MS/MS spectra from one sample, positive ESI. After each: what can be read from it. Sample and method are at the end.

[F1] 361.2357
59.0497:6[C3H7O+] 81.0336:3[C5H5O+] 99.0439:2 109.0284:8[C6H5O2+] 109.1009:1 111.0437:2 125.0601:2 141.0542:2 149.0960:1 185.0802:3[C9H13O4+] 343.2246:62[C20H32NaO3+ (loss of H2O)] 344.2284:3 361.2350:100[C20H34NaO4+ precursor]
Assignment: Ion C20H34NaO4+, likely [M+Na]+ of C20H34O4; structure open. This scan alone may not settle the call. Confidence 0.73. Eluted at 5.2 min.

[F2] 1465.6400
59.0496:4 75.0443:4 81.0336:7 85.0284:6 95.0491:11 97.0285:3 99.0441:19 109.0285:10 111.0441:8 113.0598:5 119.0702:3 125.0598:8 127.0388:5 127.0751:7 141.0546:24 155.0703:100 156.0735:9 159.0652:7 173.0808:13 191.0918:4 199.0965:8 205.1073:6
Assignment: Small ions: 159.0652 C7H11O4+, 155.0703 C8H11O3+, 141.0546 C7H9O3+, 127.0751 C7H11O2+, 127.0388 C6H7O3+, 125.0598 C7H9O2+, 111.0441 C6H7O2+, 109.0285 C6H5O2+, 99.0441 C5H7O2+, 95.0491 C6H7O+, 85.0284 C4H5O2+, 81.0336 C5H5O+. Formula: undetermined. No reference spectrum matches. Eluted at 5.1 min.

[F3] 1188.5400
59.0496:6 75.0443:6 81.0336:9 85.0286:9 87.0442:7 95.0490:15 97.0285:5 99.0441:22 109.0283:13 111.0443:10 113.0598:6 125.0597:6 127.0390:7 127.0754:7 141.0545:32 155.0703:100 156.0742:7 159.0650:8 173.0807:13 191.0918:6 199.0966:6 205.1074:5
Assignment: Small ions: 155.0703 C8H11O3+, 141.0545 C7H9O3+, 127.0754 C7H11O2+, 127.0390 C6H7O3+, 125.0597 C7H9O2+, 113.0598 C6H9O2+, 111.0443 C6H7O2+, 109.0283 C6H5O2+, 99.0441 C5H7O2+, 97.0285 C5H5O2+, 95.0490 C6H7O+, 87.0442 C4H7O2+, 85.0286 C4H5O2+, 81.0336 C5H5O+, 75.0443 C3H7O2+, 59.0496 C3H7O+. Formula: undetermined. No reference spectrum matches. Eluted at 5.1 min.

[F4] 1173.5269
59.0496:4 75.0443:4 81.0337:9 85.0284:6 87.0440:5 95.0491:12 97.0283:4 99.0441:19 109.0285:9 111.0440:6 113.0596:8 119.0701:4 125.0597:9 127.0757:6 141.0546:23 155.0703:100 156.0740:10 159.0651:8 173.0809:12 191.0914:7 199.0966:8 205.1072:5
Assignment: Small ions: 173.0809 C8H13O4+, 159.0651 C7H11O4+, 155.0703 C8H11O3+, 141.0546 C7H9O3+, 127.0757 C7H11O2+, 125.0597 C7H9O2+, 113.0596 C6H9O2+, 111.0440 C6H7O2+, 109.0285 C6H5O2+, 99.0441 C5H7O2+, 95.0491 C6H7O+, 85.0284 C4H5O2+, 81.0337 C5H5O+. Formula: undetermined. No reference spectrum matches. Eluted at 5.1 min.

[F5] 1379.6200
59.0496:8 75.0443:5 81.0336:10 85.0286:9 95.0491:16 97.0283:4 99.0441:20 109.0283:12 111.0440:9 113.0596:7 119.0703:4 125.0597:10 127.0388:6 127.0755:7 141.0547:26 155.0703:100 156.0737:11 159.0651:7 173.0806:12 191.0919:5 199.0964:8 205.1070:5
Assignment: Small ions: 155.0703 C8H11O3+, 141.0547 C7H9O3+, 127.0755 C7H11O2+, 127.0388 C6H7O3+, 125.0597 C7H9O2+, 113.0596 C6H9O2+, 111.0440 C6H7O2+, 109.0283 C6H5O2+, 99.0441 C5H7O2+, 95.0491 C6H7O+, 85.0286 C4H5O2+, 81.0336 C5H5O+, 59.0496 C3H7O+. Formula: undetermined. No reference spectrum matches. Eluted at 5.2 min.

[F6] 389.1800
59.0497:63[C3H7O+] 71.0494:14[C4H7O+] 75.0445:12[C3H7O2+] 75.9861:8 81.0337:33[C5H5O+] 85.0648:9[C5H9O+] 91.9286:31 95.0492:32[C6H7O+] 97.0280:14[C5H5O2+] 97.0647:17[C6H9O+] 99.0441:30[C5H7O2+] 101.0597:11[C5H9O2+] 109.0284:40[C6H5O2+] 111.0440:31[C6H7O2+] 113.0593:11[C6H9O2+] 125.0596:15[C7H9O2+] 127.0757:13[C7H11O2+] 141.0545:41[C7H9O3+] 155.0703:43[C8H11O3+] 171.0181:8 173.0810:12[C8H13O4+] 185.0807:100[C9H13O4+]
Assignment: Tentative composition C18H29O9+. This spectrum alone may not be enough to confirm it. Confidence 0.53. Eluted at 5.1 min.
Structure candidates for C18H28O9 [M+H]+, most likely first: 1,4,7,14,17-pentaoxacyclotricosane-8,13,18,23-tetrone, O=C1CCCCC(=O)OCCOC(=O)CCCCC(=O)OCCOCCO1, p=0.12 | other, p=0.88

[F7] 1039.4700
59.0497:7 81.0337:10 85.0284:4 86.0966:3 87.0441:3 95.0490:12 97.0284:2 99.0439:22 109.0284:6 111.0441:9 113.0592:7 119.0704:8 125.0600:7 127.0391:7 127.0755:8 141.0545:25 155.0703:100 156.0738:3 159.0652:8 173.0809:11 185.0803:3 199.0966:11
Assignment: Small ions: 173.0809 C8H13O4+, 159.0652 C7H11O4+, 155.0703 C8H11O3+, 141.0545 C7H9O3+, 127.0755 C7H11O2+, 127.0391 C6H7O3+, 125.0600 C7H9O2+, 119.0704 C5H11O3+, 111.0441 C6H7O2+, 109.0284 C6H5O2+, 99.0439 C5H7O2+, 95.0490 C6H7O+, 81.0337 C5H5O+, 59.0497 C3H7O+. Formula: undetermined. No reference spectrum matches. Eluted at 5.0 min.

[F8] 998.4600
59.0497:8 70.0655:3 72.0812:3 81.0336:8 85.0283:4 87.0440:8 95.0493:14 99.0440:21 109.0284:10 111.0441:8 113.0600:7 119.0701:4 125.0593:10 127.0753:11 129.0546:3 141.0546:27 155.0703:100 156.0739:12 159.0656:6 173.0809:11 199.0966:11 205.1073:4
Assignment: Small ions: 173.0809 C8H13O4+, 155.0703 C8H11O3+, 141.0546 C7H9O3+, 127.0753 C7H11O2+, 125.0593 C7H9O2+, 113.0600 C6H9O2+, 111.0441 C6H7O2+, 109.0284 C6H5O2+, 99.0440 C5H7O2+, 95.0493 C6H7O+, 87.0440 C4H7O2+, 81.0336 C5H5O+, 59.0497 C3H7O+. Formula: undetermined. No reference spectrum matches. Eluted at 5.2 min.

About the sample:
Sample origin: Homo sapiens
Mass spectrometer: Q Exactive
Preparation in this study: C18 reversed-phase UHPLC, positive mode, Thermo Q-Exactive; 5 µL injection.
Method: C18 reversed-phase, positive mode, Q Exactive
Time: 16:00
Study: SEED - - part 1 Jan 2018
MassIVE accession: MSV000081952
